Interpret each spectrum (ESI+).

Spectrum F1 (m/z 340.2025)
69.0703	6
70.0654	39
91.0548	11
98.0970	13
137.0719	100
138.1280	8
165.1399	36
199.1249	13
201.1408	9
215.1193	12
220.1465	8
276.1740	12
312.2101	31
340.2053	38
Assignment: By mass alone: 138.1280 C9H16N+, 70.0654 C4H8N+, 69.0703 C5H9+. Possible markers: 70.0654 (proline immonium). Eluted at 0.6 min.

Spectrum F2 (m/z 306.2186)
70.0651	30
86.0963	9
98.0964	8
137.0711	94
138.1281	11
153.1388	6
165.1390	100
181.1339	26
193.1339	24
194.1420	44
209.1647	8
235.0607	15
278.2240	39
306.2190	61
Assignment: Ion formula probably C17H28N3O2+. Eluted at 0.6 min.
Peak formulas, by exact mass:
m/z 70.0651 C4H8N+
m/z 86.0963 C5H12N+
m/z 98.0964 C6H12N+
m/z 137.0711 C7H9N2O+
m/z 138.1281 C9H16N+
m/z 153.1388 C9H17N2+
m/z 165.1390 C10H17N2+
m/z 181.1339 C10H17N2O+
m/z 193.1339 C11H17N2O+
m/z 194.1420 C11H18N2O+•
m/z 209.1647 C12H21N2O+
m/z 306.2190 C17H28N3O2+ (precursor)

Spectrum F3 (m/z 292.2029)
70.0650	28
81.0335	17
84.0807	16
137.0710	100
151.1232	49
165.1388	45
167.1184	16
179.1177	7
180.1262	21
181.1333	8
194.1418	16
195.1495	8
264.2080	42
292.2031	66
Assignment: Mass differences fit CO to 264.2080. By mass alone: 167.1184 C9H15N2O+, 165.1388 C10H17N2+, 151.1232 C9H15N2+, 137.0710 C7H9N2O+, 84.0807 C5H10N+, 81.0335 C5H5O+, 70.0650 C4H8N+. Possible markers: 84.0807 (lysine or pipecolate immonium), 70.0650 (proline immonium). Tentative formulas, best first: C16H26N3O2+, score 0.23. Eluted at 0.6 min.

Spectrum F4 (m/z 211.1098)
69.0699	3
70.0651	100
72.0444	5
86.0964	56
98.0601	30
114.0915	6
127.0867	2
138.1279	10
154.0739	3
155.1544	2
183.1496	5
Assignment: By mass alone: 114.0915 C6H12NO+, 86.0964 C5H12N+. Possible markers: 86.0964 (leucine or isoleucine immonium). Eluted at 0.6 min.

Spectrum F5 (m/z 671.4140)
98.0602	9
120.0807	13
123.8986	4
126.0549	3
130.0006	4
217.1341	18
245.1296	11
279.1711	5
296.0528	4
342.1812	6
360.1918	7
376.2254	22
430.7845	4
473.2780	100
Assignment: [M+H]+ of C35H54N6O7; a weak lead is CC(C)CC(NC(=O)C(Cc1ccccc1)NC(=O)C1CCCN1C(=O)C1CCCN1C(=O)C(NC(=O)C(N)C(C)C)C(C)C)C(=O)O or something close to it. Eluted at 0.7 min.
Peak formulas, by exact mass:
m/z 98.0602 C5H8NO+
m/z 120.0807 C8H10N+
m/z 217.1341 C13H17N2O+
m/z 279.1711 C15H23N2O3+
m/z 342.1812 C19H24N3O3+
m/z 360.1918 C19H26N3O4+
m/z 473.2780 C27H39NO6+•
Chance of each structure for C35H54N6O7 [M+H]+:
CC(C)CC(NC(=O)C(Cc1ccccc1)NC(=O)C1CCCN1C(=O)C1CCCN1C(=O)C(NC(=O)C(N)C(C)C)C(C)C)C(=O)O (0.28)
CCC(C)C(NC(=O)C(Cc1ccccc1)NC(=O)C1CCCN1C(=O)C1CCCN1C(=O)C(NC(=O)C(N)C(C)C)C(C)C)C(=O)O (in silico) (0.03)
other (0.69)

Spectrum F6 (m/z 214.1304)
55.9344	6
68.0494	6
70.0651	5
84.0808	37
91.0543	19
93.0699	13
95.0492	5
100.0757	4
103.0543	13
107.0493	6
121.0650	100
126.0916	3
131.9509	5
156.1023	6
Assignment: Composition C8H16N5O2+; not identified further. A better scan would help confirm this. Much of the strong signal is not assigned to this ion. Eluted at 0.8 min.

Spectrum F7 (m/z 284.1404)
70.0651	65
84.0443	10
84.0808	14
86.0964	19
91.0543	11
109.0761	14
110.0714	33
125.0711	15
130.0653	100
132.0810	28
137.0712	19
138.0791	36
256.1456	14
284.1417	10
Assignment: [M+H]+ of C16H17N3O2; a weak lead is cyclo(L-Trp-L-Pro), O=C1NC(Cc2c[nH]c3ccccc23)C(=O)N2CCCC12 or something close to it. Eluted at 0.8 min.
Peak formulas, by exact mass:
m/z 70.0651 C4H8N+
m/z 84.0443 C4H6NO+
m/z 84.0808 C5H10N+
m/z 86.0964 C5H12N+
m/z 91.0543 C7H7+
m/z 109.0761 C6H9N2+
m/z 110.0714 C5H8N3+
m/z 125.0711 C6H9N2O+
m/z 130.0653 C9H8N+
m/z 132.0810 C9H10N+
m/z 137.0712 C7H9N2O+
m/z 138.0791 C7H10N2O+•
m/z 284.1417 C16H18N3O2+ (precursor)
Chance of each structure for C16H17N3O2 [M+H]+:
cyclo(L-Trp-L-Pro), O=C1NC(Cc2c[nH]c3ccccc23)C(=O)N2CCCC12 (0.54)
other (0.46)

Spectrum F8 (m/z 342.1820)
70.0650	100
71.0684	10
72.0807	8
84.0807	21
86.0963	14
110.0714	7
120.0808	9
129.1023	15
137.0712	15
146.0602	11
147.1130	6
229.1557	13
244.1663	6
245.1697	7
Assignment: Ion formula probably C19H24N3O3+. Eluted at 0.8 min.
Peak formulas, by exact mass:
m/z 70.0650 C4H8N+
m/z 72.0807 C4H10N+
m/z 84.0807 C5H10N+
m/z 86.0963 C5H12N+
m/z 110.0714 C5H8N3+
m/z 120.0808 C8H10N+
m/z 129.1023 C6H13N2O+
m/z 137.0712 C7H9N2O+
m/z 146.0602 C9H8NO+
m/z 147.1130 C6H15N2O2+

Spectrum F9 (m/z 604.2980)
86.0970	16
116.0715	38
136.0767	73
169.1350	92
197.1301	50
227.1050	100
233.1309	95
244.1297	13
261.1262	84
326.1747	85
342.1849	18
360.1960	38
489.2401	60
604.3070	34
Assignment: No confident match or formula. Eluted at 0.9 min.

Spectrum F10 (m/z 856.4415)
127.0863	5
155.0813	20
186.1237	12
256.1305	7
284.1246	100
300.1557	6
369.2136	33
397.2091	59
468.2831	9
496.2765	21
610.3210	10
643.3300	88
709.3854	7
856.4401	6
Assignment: By mass alone: 155.0813 C7H11N2O2+, 127.0863 C6H11N2O+. Eluted at 0.9 min.

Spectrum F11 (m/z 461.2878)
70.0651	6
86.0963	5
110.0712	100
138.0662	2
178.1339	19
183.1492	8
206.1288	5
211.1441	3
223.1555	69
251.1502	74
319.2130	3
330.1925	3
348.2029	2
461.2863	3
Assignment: By mass alone: 110.0712 C5H8N3+, 70.0651 C4H8N+. Possible markers: 110.0712 (histidine immonium). Tentative formulas, best first: C23H37N6O4+, score 0.37. Eluted at 0.9 min.

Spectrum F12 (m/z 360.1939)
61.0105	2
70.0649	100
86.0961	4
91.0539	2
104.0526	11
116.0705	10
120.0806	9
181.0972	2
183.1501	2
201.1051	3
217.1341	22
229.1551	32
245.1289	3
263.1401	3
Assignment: By mass alone: 120.0806 C8H10N+, 116.0705 C5H10NO2+, 70.0649 C4H8N+. Possible markers: 70.0649 (proline immonium). Eluted at 0.9 min.

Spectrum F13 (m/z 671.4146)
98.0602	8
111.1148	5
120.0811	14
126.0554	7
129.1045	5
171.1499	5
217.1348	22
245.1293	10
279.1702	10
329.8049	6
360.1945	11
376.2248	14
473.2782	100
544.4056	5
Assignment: [M+H]+ of C35H54N6O7; a weak lead is CC(C)CC(NC(=O)C(Cc1ccccc1)NC(=O)C1CCCN1C(=O)C1CCCN1C(=O)C(NC(=O)C(N)C(C)C)C(C)C)C(=O)O or something close to it. Eluted at 1.2 min.
Peak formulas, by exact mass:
m/z 98.0602 C5H8NO+
m/z 120.0811 C8H10N+
m/z 126.0554 C6H8NO2+
m/z 171.1499 C9H19N2O+
m/z 245.1293 C14H17N2O2+
m/z 279.1702 C15H23N2O3+
m/z 360.1945 C22H24N4O+•
m/z 473.2782 C27H39NO6+•
Chance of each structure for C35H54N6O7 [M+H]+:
CC(C)CC(NC(=O)C(Cc1ccccc1)NC(=O)C1CCCN1C(=O)C1CCCN1C(=O)C(NC(=O)C(N)C(C)C)C(C)C)C(=O)O (0.28)
CCC(C)C(NC(=O)C(Cc1ccccc1)NC(=O)C1CCCN1C(=O)C1CCCN1C(=O)C(NC(=O)C(N)C(C)C)C(C)C)C(=O)O (in silico) (0.03)
other (0.69)

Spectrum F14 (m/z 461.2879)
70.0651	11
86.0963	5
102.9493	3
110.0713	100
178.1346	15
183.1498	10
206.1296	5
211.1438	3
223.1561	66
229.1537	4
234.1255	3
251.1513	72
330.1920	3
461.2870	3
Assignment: Ion formula probably C23H37N6O4+. Another ion of the same compound would help confirm this. Eluted at 2.9 min.
Peak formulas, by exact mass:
m/z 70.0651 C4H8N+
m/z 86.0963 C5H12N+
m/z 110.0713 C5H8N3+
m/z 178.1346 C10H16N3+
m/z 183.1498 C10H19N2O+
m/z 206.1296 C11H16N3O+
m/z 223.1561 C11H19N4O+
m/z 251.1513 C14H21NO3+•
m/z 461.2870 C23H37N6O4+ (precursor)

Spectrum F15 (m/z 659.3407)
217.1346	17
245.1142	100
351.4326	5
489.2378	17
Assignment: [M+H]+ of C32H46N6O9; a weak lead is CC(NC(=O)C(N)C(C)C)C(=O)N1CCCC1C(=O)NC(Cc1ccccc1)C(=O)N1CCCC1C(=O)NC(CCC(=O)O)C(=O)O or something close to it. Likely class: Carboxylic acids and derivatives. Eluted at 3.1 min.
Peak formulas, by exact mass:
m/z 245.1142 C11H13N6O+
m/z 489.2378 C29H33N2O5+
Chance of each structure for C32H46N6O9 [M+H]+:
CC(NC(=O)C(N)C(C)C)C(=O)N1CCCC1C(=O)NC(Cc1ccccc1)C(=O)N1CCCC1C(=O)NC(CCC(=O)O)C(=O)O (0.19)
CC(N)C(=O)NC(C(=O)N1CCCC1C(=O)NC(Cc1ccccc1)C(=O)N1CCCC1C(=O)NC(CCC(=O)O)C(=O)O)C(C)C (in silico) (0.06)
other (0.75)

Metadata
Mass spectrometer: Orbitrap ID-X
Study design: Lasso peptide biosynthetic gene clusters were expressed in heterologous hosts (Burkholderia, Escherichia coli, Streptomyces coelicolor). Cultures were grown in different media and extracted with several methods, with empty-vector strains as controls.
Run type: blank
Method: Orbitrap ID-X LC-MS/MS
Study: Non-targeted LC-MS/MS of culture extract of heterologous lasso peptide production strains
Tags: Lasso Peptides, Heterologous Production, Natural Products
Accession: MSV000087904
